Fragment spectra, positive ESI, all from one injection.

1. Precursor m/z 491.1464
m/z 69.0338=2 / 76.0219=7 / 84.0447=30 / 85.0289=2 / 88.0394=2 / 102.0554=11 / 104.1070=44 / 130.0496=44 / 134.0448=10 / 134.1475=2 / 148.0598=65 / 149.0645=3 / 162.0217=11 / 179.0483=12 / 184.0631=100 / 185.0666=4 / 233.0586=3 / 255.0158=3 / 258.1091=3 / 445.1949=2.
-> Small ions: 130.0496 C5H8NO3+, 104.1070 C5H14NO+, 102.0554 C4H8NO2+, 84.0447 C4H6NO+. Possible markers: 104.1070 (choline), 84.0447 (glutamate or glutamine fragment). Candidate ion formulas, none certain: C23H27N2O8S+ 0.21. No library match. RT = 102 s

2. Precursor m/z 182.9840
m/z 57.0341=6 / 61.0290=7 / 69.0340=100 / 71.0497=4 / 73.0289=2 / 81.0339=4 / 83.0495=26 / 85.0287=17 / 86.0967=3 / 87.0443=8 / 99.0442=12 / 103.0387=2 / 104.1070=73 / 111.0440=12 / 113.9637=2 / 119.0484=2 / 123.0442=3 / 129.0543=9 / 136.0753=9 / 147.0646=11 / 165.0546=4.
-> Likely inorganic or metal-containing ion. A better scan would help confirm this. RT = 101 s

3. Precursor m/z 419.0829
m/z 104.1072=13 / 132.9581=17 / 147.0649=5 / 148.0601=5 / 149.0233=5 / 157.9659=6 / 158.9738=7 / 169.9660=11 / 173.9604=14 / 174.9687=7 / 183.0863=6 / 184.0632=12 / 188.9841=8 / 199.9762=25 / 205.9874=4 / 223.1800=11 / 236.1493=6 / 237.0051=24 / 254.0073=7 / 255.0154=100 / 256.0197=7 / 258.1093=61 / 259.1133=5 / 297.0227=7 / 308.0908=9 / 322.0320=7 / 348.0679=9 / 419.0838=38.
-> Small ions: 104.1072 C5H14NO+. Candidate ion formulas, none certain: C12H20N4NaO9S+ 0.21. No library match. RT = 101 s

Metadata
The study covers: Bacteria, Fungi
Mass spectrometer: Q Exactive Plus
Setting: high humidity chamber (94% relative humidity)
Material: building material coupon swab
Study: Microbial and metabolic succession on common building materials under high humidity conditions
Tags: metabolomics, built environment
